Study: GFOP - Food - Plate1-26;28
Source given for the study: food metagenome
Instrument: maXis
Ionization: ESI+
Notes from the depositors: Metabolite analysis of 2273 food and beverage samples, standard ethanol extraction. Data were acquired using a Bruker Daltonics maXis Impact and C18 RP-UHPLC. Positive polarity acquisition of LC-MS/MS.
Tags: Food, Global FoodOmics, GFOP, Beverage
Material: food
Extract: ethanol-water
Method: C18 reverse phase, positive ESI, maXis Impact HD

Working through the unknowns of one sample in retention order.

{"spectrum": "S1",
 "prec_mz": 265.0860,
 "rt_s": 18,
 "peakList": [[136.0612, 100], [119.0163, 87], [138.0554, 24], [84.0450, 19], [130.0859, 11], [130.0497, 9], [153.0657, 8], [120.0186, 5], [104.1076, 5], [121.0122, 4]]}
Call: Assigned ions: 138.0554 C7H8NO2+, 136.0612 C4H10NO4+, 130.0859 C6H12NO2+, 130.0497 C5H8NO3+, 119.0163 C4H7O2S+, 84.0450 C4H6NO+. [M+H]+ of C9H16N2O5S; best candidate, uncertain: Glutamyl-S-methylcysteine, CSCC(NC(=O)CCC(N)C(=O)O)C(=O)O.
Possible structures for C9H16N2O5S [M+H]+ (probability): Glutamyl-S-methylcysteine, CSCC(NC(=O)CCC(N)C(=O)O)C(=O)O (67%); something else (33%)

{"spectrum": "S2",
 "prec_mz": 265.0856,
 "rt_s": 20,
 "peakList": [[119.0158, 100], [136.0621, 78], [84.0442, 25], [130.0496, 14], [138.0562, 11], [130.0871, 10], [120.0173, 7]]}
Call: Fragment formulas: 119.0158 C4H7O2S+, 84.0442 C4H6NO+. [M+H]+ of C9H16N2O5S; best candidate, uncertain: Glutamyl-S-methylcysteine, CSCC(NC(=O)CCC(N)C(=O)O)C(=O)O.
Possible structures for C9H16N2O5S [M+H]+ (probability): Glutamyl-S-methylcysteine, CSCC(NC(=O)CCC(N)C(=O)O)C(=O)O (69%); something else (31%)

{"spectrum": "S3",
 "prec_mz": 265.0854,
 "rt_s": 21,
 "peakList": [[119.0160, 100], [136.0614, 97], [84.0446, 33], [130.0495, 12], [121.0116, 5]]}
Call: Fragments: 136.0614 C4H10NO4+, 119.0160 C4H7O2S+, 84.0446 C4H6NO+. Likely Glutamyl-S-methylcysteine, CSCC(NC(=O)CCC(N)C(=O)O)C(=O)O (C9H16N2O5S, [M+H]+).
Possible structures for C9H16N2O5S [M+H]+ (probability): Glutamyl-S-methylcysteine, CSCC(NC(=O)CCC(N)C(=O)O)C(=O)O (70%); something else (30%)

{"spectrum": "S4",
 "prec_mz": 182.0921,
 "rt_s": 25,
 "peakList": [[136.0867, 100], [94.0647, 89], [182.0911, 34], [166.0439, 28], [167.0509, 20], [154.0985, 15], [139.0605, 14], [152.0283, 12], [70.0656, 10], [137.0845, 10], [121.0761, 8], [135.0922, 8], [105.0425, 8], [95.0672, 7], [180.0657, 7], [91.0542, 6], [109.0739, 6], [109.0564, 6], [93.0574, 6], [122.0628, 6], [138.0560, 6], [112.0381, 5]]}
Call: Neutral losses: CH2O2 to 136.0867. C8H12N3O2+; most likely C8H11N3O2 as [M+H]+. No structure assigned. A better scan would help confirm this.
Possible structures for C8H11N3O2 [M+H]+ (probability): CC1NC(C(=O)O)Cc2[nH]cnc21 (26%); CC1(C(=O)O)Cc2nc[nH]c2CN1 (7%); CC1(C(=O)O)NCCc2[nH]cnc21 (3%); something else (64%)

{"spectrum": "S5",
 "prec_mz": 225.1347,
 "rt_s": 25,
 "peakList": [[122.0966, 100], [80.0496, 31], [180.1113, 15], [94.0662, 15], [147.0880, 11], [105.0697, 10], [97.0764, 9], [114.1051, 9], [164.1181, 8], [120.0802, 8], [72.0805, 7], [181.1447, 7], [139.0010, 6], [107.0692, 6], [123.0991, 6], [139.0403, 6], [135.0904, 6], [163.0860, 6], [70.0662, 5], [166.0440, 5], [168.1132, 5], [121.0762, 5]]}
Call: Neutral losses: C6H6 to 147.0880. Assigned ions: 147.0880 C4H11N4O2+, 122.0966 C8H12N+, 80.0496 C5H6N+. C10H17N4O2+; most likely C10H16N4O2 as [M+H]+. No structure assigned.

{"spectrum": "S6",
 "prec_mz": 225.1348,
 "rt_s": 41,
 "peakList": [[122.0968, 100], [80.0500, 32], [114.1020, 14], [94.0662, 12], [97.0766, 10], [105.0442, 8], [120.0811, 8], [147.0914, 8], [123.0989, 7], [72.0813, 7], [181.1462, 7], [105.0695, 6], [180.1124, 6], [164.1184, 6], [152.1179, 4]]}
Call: Peaks explained: 122.0968 C8H12N+, 114.1020 C5H12N3+, 97.0766 C5H9N2+, 80.0500 C5H6N+. C10H17N4O2+; most likely C10H16N4O2 as [M+H]+. No structure assigned.

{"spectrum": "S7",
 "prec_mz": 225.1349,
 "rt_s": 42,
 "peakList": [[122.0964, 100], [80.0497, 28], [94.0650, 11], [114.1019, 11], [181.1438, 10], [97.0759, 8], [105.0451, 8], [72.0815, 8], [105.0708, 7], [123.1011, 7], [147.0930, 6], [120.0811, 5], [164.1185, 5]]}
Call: Peaks explained: 181.1438 C9H17N4+, 122.0964 C8H12N+, 114.1019 C5H12N3+, 97.0759 C5H9N2+, 94.0650 C6H8N+, 80.0497 C5H6N+. C10H17N4O2+; most likely C10H16N4O2 as [M+H]+. No structure assigned.

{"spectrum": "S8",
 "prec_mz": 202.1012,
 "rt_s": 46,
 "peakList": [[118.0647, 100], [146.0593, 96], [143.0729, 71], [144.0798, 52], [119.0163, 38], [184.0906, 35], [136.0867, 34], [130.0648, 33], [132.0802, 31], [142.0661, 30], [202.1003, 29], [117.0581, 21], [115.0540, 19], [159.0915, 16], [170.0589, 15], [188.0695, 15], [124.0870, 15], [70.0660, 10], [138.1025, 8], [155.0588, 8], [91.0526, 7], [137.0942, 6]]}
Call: Neutral losses: H2O to 184.0906. Small ions: 138.1025 C7H12N3+, 124.0870 C6H10N3+. Formula: undetermined. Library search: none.

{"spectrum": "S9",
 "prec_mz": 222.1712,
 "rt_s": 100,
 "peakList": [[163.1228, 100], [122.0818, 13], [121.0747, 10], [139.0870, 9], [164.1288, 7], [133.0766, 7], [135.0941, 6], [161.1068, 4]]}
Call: Ion formula probably C11H20N5+. This spectrum alone may not be enough to confirm it.

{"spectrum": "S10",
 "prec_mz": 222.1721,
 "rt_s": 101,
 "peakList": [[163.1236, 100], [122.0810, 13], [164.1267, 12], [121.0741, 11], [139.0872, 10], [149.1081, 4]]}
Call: Ion formula probably C11H20N5+. This spectrum alone may not be enough to confirm it.

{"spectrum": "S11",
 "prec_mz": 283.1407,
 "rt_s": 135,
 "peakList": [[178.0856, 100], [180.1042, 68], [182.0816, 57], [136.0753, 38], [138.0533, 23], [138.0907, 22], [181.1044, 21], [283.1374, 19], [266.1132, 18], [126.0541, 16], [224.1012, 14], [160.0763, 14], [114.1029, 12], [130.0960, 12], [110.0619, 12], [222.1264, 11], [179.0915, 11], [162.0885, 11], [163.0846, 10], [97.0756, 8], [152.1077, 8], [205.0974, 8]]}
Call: Neutral losses: NH3 to 266.1132. Small ions: 152.1077 C9H14NO+, 97.0756 C5H9N2+. Formula: undetermined. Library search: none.

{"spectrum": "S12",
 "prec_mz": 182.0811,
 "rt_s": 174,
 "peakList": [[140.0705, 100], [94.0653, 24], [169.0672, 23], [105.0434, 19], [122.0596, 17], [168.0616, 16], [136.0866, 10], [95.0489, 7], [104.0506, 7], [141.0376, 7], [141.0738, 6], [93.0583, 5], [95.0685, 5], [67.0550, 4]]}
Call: Neutral losses: C2H2O to 140.0705, C2H4O2 to 122.0596. C9H12NO3+; most likely C9H11NO3 as [M+H]+. No structure assigned. A better scan would help confirm this.

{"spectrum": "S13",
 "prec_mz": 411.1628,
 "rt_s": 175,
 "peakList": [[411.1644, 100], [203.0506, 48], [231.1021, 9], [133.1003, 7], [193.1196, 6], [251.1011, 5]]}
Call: Ion formula probably C18H28NaO9+. A better scan would help confirm this.

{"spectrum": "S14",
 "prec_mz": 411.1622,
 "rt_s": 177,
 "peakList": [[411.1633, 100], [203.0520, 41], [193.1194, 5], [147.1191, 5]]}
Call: C18H28NaO9+; most likely C18H28O9 as [M+Na]+. No structure assigned. A better scan would help confirm this.

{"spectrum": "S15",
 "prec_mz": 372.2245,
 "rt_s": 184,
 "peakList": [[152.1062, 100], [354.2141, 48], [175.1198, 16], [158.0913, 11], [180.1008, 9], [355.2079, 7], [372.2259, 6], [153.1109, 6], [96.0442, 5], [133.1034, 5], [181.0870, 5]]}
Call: Neutral losses: H2O to 354.2141. Formula: undetermined. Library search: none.

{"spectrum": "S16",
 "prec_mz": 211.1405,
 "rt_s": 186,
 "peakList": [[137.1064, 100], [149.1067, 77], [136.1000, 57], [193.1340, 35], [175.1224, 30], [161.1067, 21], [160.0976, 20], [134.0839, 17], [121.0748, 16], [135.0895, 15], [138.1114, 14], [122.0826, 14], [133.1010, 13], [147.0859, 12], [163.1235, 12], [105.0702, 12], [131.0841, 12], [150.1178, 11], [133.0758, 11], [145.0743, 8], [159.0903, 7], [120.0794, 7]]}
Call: Formula: undetermined. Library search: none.

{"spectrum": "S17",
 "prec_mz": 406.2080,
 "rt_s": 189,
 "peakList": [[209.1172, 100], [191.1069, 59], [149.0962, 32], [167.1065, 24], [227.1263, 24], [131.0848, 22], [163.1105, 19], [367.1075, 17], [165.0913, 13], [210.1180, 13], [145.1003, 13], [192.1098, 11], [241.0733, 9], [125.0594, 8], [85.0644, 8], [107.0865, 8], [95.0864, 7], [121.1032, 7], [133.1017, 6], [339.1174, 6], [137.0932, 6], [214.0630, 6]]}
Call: Fragments: 209.1172 C12H17O3+, 191.1069 C12H15O2+. [M+NH4]+ of C18H28O9; probably 12:4+3O fatty acyl hexoside, O=C(O)CC1CCC(=O)C1CC=CCCOC1OC(CO)C(O)C(O)C1O or a near isomer. Class: Fatty Acyls.
Possible structures for C18H28O9 [M+NH4]+ (probability): 12:4+3O fatty acyl hexoside, O=C(O)CC1CCC(=O)C1CC=CCCOC1OC(CO)C(O)C(O)C1O (11%); CC=CC(CC1C(=O)CCC1CC(=O)O)OC1OC(CO)C(O)C(O)C1O (6%); beta-Glucopyranosyl-11-hydroxyjasmonic acid, CC(C=CCC1C(=O)CCC1CC(=O)O)OC1OC(CO)C(O)C(O)C1O (4%); O=C(O)CC1CCC(=O)C1CC=CCCOC1C(CO)OC(O)C(O)C1O (3%); something else (76%)

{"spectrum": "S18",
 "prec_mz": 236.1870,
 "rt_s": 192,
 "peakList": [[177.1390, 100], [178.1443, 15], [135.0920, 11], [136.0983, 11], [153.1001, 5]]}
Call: Ion formula probably C12H22N5+. This spectrum alone may not be enough to confirm it.

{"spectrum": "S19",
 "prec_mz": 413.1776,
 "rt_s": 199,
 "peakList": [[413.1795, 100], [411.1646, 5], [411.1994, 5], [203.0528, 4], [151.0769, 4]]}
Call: Composition C18H30NaO9+; not identified further. A better scan would help confirm this.

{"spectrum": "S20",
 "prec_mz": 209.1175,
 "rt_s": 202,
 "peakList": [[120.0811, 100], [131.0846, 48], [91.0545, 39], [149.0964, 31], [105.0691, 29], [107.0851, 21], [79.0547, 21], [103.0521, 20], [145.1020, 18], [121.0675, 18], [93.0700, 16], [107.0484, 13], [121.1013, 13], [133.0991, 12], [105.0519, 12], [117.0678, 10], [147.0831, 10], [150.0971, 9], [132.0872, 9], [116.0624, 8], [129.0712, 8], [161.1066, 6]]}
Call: Neutral losses: C2H4O2 to 149.0964, CH2O2 + H2O to 145.1020. Small ions: 149.0964 C10H13O+, 121.1013 C9H13+, 107.0851 C8H11+, 93.0700 C7H9+, 91.0545 C7H7+, 79.0547 C6H7+. Commonly read as 91.0545 (benzyl or tropylium), though other structures fit. Formula: undetermined. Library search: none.

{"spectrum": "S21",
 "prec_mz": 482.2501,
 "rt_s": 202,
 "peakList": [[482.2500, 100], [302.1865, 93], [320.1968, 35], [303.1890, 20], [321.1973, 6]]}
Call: Neutral losses: C6H10O5 to 320.1968, C6H12O6 to 302.1865. Formula: undetermined. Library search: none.

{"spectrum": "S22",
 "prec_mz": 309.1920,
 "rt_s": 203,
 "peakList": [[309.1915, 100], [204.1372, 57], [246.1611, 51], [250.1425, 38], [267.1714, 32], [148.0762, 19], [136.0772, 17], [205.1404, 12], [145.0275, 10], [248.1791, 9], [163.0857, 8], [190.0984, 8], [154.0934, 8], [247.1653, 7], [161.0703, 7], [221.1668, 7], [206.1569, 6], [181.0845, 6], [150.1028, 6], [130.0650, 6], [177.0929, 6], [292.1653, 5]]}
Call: Main product ions: 267.1714 C14H23N2O3+, 246.1611 C14H20N3O+, 148.0762 C9H10NO+. Ion formula probably C15H25N4O3+.
